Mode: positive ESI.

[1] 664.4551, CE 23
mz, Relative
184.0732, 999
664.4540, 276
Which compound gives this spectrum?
Ion C34H67NO9P+, likely [M+H]+ of C34H66NO9P; structure open. Class: Glycerophospholipids. A better scan would help confirm this. It comes off at 5.3 min.
Fragment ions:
664.4540 = C34H67NO9P+ precursor
184.0732 = C5H15NO4P+

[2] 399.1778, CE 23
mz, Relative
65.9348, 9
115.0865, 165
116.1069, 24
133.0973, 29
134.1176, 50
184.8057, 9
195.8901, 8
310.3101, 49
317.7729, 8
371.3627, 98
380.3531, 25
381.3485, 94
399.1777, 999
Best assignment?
No confident formula. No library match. It comes off at 5.3 min.

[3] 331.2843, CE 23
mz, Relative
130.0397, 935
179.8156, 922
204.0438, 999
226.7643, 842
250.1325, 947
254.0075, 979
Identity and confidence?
Ion formula C19H39O4+; adduct and structure open. This ion alone may not settle the call. Much of the strong signal is not assigned to this ion. It comes off at 5.3 min.

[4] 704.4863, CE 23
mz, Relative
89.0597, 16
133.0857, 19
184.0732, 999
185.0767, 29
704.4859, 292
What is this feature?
Tentative composition C37H71NO9P+. A better scan would help confirm this. It comes off at 5.3 min.
Fragment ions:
704.4859 = C37H71NO9P+ precursor
184.0732 = C5H15NO4P+

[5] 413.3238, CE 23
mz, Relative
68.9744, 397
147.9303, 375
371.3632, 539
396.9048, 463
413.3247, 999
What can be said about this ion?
Ion formula C22H46NaO5+; adduct and structure open. This ion alone may not settle the call. Much of the strong signal is not assigned to this ion. It comes off at 5.3 min.

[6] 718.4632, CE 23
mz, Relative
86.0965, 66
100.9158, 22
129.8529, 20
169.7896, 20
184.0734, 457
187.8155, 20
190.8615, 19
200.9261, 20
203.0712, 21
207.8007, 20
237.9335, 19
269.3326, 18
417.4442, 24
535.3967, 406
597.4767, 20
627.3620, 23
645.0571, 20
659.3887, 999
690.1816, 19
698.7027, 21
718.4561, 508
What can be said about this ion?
Precursor loses C3H9N to 659.3887. No confident formula. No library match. It comes off at 5.3 min.

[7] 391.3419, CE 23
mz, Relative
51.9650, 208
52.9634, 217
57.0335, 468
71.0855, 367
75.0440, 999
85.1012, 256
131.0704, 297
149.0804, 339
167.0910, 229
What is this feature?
[M+H]+ of C22H46O5; a weak lead is 3-(3-hexadecoxy-2-hydroxypropoxy)propane-1,2-diol, CCCCCCCCCCCCCCCCOCC(O)COCC(O)CO or something close to it. Class: Glycerolipids. It comes off at 5.3 min.
Chance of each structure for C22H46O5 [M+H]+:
3-(3-hexadecoxy-2-hydroxypropoxy)propane-1,2-diol, CCCCCCCCCCCCCCCCOCC(O)COCC(O)CO (0.53)
CC(C)CCCC(C)CCCC(C)CCCOCC(O)COCC(O)CO (0.17)
3-(2-hexadecoxy-3-hydroxypropoxy)propane-1,2-diol, CCCCCCCCCCCCCCCCOC(CO)COCC(O)CO (0.03)
none of these (0.27)
Fragment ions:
167.0910 = C6H15O5+
149.0804 = C6H13O4+
131.0704 = C6H11O3+
85.1012 = C6H13+
75.0440 = C3H7O2+
71.0855 = C5H11+
57.0335 = C3H5O+

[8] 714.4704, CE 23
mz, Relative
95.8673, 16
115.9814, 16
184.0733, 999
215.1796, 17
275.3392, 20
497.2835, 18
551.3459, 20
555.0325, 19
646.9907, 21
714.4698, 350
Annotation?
Probably PS 32:2, C38H70NO10P, as [M+H-H2O]+. It comes off at 5.3 min.
Fragment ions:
714.4698 = C38H69NO9P+ precursor
184.0733 = C5H15NO4P+

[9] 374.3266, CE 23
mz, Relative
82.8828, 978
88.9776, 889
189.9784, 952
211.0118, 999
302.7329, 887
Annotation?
Tentative composition C21H44NO4+. This ion alone may not settle the call. It comes off at 5.3 min.

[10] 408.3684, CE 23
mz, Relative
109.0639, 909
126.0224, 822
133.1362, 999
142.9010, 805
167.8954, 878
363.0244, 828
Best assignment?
Ion formula C22H50NO5+; adduct and structure open. This ion alone may not settle the call. Much of the strong signal is not assigned to this ion. It comes off at 5.3 min.

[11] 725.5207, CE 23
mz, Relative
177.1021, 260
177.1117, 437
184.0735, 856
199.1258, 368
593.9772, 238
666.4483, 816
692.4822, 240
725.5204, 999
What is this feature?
Tentative composition C38H75N2NaO7P+. This ion alone may not settle the call. It comes off at 5.3 min.
Fragment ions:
725.5204 = C38H75N2NaO7P+ precursor
666.4483 = C35H66NNaO7P+ (C3H9N lost)
177.1021 = C10H13N2O+

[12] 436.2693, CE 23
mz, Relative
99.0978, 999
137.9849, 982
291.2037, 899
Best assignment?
Tentative composition C24H38NO6+. It comes off at 5.3 min.

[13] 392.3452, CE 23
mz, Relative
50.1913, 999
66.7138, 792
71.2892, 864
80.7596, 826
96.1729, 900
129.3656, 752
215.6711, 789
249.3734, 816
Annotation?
Ion formula C22H47O5+; adduct and structure open. What was isolated is the M+1 isotope of that ion. It comes off at 5.3 min.

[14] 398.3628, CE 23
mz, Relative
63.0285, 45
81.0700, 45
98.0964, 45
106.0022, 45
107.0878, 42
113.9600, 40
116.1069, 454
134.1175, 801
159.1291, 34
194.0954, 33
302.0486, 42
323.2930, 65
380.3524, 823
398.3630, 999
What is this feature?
Tentatively the lipid FA 18:1 amide of diisopropanolamine (C24H47NO3, [M+H]+). It comes off at 5.3 min.
Fragment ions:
398.3630 = C24H48NO3+ precursor
380.3524 = C24H46NO2+ (H2O lost)
134.1175 = C6H16NO2+
116.1069 = C6H14NO+
98.0964 = C6H12N+
81.0700 = C6H9+

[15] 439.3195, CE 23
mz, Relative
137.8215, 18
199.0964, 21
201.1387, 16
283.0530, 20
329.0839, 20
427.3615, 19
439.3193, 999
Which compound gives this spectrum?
Tentative composition C29H43O3+. A better scan would help confirm this. It comes off at 5.4 min.

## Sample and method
Organism or sample type: Homo sapiens
Acquired on: Thermo Orbitrap Exploris 240
This injection: strain: HFF-hTERT fibroblasts; material: cultured fibroblast cells; treatment: mock infection; time: 24 hours post infection; sample source: Primary human fibroblast cells (HFF)
Data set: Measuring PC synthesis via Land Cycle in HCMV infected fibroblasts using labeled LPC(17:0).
